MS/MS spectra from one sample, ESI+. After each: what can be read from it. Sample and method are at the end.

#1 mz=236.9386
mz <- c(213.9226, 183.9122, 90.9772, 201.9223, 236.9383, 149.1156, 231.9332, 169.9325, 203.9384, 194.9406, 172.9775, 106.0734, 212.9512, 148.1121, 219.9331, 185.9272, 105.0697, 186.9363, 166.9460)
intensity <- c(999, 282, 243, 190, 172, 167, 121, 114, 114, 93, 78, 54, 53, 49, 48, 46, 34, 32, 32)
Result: Likely inorganic or metal-containing ion. Estimated probability 0.80. RT = 2.8 min

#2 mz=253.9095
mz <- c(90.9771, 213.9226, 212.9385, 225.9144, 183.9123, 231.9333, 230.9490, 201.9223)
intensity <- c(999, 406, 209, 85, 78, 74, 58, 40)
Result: Likely inorganic or metal-containing ion. Estimated probability 0.80. RT = 2.3 min

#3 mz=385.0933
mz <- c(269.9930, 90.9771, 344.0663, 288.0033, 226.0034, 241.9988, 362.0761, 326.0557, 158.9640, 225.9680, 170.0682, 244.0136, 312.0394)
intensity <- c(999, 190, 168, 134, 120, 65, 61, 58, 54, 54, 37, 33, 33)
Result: Likely iron adduct ion: FeC16H25O7+. Estimated probability 0.58. RT = 2.9 min

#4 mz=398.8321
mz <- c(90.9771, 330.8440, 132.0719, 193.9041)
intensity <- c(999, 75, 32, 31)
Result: Likely inorganic or metal-containing ion. Estimated probability 0.65. RT = 2.1 min

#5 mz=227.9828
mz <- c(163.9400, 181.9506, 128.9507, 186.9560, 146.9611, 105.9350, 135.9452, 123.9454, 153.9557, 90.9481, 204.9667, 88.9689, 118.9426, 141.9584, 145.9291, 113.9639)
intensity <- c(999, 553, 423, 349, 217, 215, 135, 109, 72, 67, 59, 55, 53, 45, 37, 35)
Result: Likely inorganic or metal-containing ion. Estimated probability 0.80. RT = 2.6 min

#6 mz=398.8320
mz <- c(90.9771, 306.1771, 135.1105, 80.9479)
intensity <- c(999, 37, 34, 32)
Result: Likely inorganic or metal-containing ion. Estimated probability 0.65. RT = 2.6 min

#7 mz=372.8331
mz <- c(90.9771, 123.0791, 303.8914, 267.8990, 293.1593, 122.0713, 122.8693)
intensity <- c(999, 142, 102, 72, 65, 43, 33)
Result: Likely inorganic or metal-containing ion. A better scan would help confirm this. Estimated probability 0.78. RT = 3.0 min

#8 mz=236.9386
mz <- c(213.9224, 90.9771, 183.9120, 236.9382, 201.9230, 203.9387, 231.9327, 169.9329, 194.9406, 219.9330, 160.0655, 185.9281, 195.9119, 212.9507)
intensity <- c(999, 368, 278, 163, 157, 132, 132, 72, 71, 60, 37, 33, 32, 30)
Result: Likely inorganic or metal-containing ion. Estimated probability 0.80. RT = 2.3 min

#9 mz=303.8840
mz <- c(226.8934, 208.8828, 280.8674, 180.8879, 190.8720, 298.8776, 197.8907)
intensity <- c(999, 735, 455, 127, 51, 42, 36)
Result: Likely inorganic or metal-containing ion. Estimated probability 0.80. RT = 2.5 min

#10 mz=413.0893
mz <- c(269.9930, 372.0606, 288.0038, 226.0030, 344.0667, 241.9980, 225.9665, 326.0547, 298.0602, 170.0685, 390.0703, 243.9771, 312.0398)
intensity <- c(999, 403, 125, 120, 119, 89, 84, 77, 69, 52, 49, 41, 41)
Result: Likely iron adduct ion: FeC17H25O8+. Estimated probability 0.71. RT = 2.9 min

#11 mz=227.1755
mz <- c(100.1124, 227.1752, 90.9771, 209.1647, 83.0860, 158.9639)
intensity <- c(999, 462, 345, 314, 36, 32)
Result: [M+H]+ of C12H22N2O2; best candidate, uncertain: 1,8-diazacyclotetradecane-2,7-dione, O=C1CCCCC(=O)NCCCCCCN1. Estimated probability 0.65. RT = 2.5 min.
Peak assignments: 227.1752 C12H23N2O2+ (precursor); 209.1647 C12H21N2O+; 100.1124 C6H14N+
Possible structures for C12H22N2O2 [M+H]+ (probability): 1,8-diazacyclotetradecane-2,7-dione, O=C1CCCCC(=O)NCCCCCCN1 0.65; not listed 0.35

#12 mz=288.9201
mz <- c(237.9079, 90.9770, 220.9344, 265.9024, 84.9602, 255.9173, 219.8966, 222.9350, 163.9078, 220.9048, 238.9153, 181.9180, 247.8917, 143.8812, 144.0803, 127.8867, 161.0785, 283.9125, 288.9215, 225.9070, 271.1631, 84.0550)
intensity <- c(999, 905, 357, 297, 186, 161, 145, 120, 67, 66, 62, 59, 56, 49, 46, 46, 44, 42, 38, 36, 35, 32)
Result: Likely inorganic or metal-containing ion. Estimated probability 0.80. RT = 2.6 min

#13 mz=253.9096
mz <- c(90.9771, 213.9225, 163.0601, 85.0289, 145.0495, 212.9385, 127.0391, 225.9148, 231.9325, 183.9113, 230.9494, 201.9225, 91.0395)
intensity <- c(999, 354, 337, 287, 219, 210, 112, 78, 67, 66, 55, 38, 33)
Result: Likely inorganic or metal-containing ion. Estimated probability 0.80. RT = 2.8 min

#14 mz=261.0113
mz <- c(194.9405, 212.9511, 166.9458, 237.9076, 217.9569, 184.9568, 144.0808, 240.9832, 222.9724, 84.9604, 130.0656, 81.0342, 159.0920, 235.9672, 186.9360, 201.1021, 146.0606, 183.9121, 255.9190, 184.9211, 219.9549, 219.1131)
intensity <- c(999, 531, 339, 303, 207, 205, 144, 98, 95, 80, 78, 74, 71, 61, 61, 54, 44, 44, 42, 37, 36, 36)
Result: Likely inorganic or metal-containing ion. Estimated probability 0.80. RT = 3.0 min

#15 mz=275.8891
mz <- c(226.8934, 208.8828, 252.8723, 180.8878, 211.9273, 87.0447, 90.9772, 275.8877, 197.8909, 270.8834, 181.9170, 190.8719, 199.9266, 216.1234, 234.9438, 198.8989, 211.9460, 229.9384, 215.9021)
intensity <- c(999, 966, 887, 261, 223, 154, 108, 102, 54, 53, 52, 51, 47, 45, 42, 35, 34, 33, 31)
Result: Likely inorganic or metal-containing ion. Estimated probability 0.80. RT = 2.2 min

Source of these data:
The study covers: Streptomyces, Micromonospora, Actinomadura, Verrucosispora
MS platform: Q Exactive
Medium: medium A1
Material: bacterial culture crude extract
Extract: ethyl acetate
Time: 7 days
Method: Q Exactive, C18, positive mode
Strain: PTE-083
Project: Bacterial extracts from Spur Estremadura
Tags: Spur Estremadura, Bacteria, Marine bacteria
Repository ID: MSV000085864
